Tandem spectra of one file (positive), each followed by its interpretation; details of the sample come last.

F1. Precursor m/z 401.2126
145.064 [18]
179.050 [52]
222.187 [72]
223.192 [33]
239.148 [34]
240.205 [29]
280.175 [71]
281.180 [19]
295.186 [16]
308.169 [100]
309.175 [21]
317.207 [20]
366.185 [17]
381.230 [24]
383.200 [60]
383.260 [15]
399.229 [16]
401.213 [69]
C19H33N2O5S+; most likely C19H32N2O5S as [M+H]+. No structure assigned. This scan alone may not settle the call. Retention time: 5.4 min.
Peaks: 401.213 = C19H33N2O5S+ (precursor) | 383.200 = C19H31N2O4S+ (H2O lost) | 308.169 = C17H26NO2S+ (C2H7NO3 lost) | 295.186 = C16H27N2OS+ | 280.175 = C16H26NOS+ | 239.148 = C14H23OS+ | 222.187 = C14H24NO+ | 145.064 = C10H9O+

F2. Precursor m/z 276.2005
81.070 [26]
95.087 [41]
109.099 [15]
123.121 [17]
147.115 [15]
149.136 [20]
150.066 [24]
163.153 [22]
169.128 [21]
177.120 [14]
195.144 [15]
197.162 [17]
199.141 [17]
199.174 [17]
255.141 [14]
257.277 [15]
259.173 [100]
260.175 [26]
Losses from the precursor: NH3 to 259.173. By mass alone: 95.087 C7H11+. Retention time: 5.4 min.

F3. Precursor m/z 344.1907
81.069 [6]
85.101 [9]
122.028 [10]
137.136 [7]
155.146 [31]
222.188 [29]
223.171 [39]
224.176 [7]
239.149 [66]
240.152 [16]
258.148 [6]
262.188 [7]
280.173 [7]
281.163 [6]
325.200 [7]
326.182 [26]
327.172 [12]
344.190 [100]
C17H30NO4S+; most likely C17H29NO4S as [M+H]+. No structure assigned. Retention time: 5.4 min.
Peaks: 344.190 = C17H30NO4S+ (precursor) | 326.182 = C17H28NO3S+ (H2O lost) | 280.173 = C16H26NOS+ (CH2O2 + H2O lost) | 258.148 = C16H20NO2+ (CH10O2S lost) | 239.149 = C14H23OS+ | 223.171 = C14H23O2+ | 222.188 = C14H24NO+ | 122.028 = C3H8NO2S+ | 85.101 = C6H13+ | 81.069 = C6H9+

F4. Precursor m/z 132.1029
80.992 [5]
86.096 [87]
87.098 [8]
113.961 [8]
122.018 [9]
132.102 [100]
Tentatively Leucine, CC(C)CC(N)C(=O)O or a related isomer (C6H13NO2, [M+H]+). Likely class: Carboxylic acids and derivatives. Retention time: 5.4 min.
Peaks: 132.102 = C6H14NO2+ (precursor) | 86.096 = C5H12N+ (CH2O2 lost)
Possible structures for C6H13NO2 [M+H]+ (probability): Leucine, CC(C)CC(N)C(=O)O, p=0.61 | Isoleucine, CCC(C)C(N)C(=O)O, p=0.07 | something else, p=0.32

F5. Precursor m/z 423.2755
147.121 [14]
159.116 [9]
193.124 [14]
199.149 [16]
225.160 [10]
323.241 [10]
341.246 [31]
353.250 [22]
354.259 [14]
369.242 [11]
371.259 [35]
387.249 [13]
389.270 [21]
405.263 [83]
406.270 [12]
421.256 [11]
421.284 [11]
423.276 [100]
Tentative composition C24H39O6+. Retention time: 5.5 min.
Peaks: 423.276 = C24H39O6+ (precursor) | 405.263 = C24H37O5+ (H2O lost) | 369.242 = C24H33O3+ (3 H2O lost) | 341.246 = C23H33O2+ (CH6O4 lost) | 199.149 = C15H19+ | 193.124 = C12H17O2+ | 159.116 = C12H15+

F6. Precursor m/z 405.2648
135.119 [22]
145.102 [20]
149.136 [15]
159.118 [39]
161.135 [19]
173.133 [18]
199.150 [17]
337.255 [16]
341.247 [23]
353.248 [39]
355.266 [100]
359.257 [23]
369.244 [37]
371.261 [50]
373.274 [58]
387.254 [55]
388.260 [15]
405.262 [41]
Composition C24H37O5+; not identified further. Likely class: Steroids and steroid derivatives. Retention time: 5.5 min.
Peaks: 405.262 = C24H37O5+ (precursor) | 387.254 = C24H35O4+ (H2O lost) | 369.244 = C24H33O3+ (2 H2O lost) | 359.257 = C23H35O3+ (CH2O2 lost) | 341.247 = C23H33O2+ (CH2O2 + H2O lost) | 199.150 = C15H19+ | 173.133 = C13H17+ | 161.135 = C12H17+ | 159.118 = C12H15+ | 145.102 = C11H13+ | 135.119 = C10H15+

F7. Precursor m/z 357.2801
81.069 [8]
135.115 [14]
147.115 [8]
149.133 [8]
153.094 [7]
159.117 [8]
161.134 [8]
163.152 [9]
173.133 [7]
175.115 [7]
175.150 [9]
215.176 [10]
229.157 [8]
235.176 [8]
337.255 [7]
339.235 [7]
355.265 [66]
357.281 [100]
Tentative composition C24H37O2+. Retention time: 5.5 min.

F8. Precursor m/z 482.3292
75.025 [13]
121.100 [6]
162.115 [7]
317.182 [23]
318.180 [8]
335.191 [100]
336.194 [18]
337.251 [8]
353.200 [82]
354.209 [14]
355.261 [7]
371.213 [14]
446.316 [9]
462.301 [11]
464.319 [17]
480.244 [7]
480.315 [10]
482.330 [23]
Tentatively CSCCNC(=O)CCC(C)C1CCC2C3C(O)CC4CC(O)CCC4(C)C3CC(O)C12C or a related isomer (C27H47NO4S, [M+H]+). Likely class: Steroids and steroid derivatives. This scan alone may not settle the call. Retention time: 5.5 min.
Peaks: 482.330 = C27H48NO4S+ (precursor) | 464.319 = C27H46NO3S+ (H2O lost) | 446.316 = C27H44NO2S+ (2 H2O lost) | 355.261 = C24H35O2+ | 354.209 = C19H32NO3S+ | 337.251 = C24H33O+ | 317.182 = C16H29O4S+ | 162.115 = C7H16NO3+ | 121.100 = C9H13+ | 75.025 = C3H7S+
Possible structures for C27H47NO4S [M+H]+ (probability): CSCCNC(=O)CCC(C)C1CCC2C3C(O)CC4CC(O)CCC4(C)C3CC(O)C12C, p=0.33 | CSCCNC(=O)CCC(C)C1CCC2C3C(O)C(O)C4CC(O)CCC4(C)C3CCC12C, p=0.10 | something else, p=0.57

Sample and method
Species: Mus musculus
Instrument: maXis
Preparation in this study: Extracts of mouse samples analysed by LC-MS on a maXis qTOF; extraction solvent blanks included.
Genotype: Cd8a knockout
Model: MUP-uPA
Dataset: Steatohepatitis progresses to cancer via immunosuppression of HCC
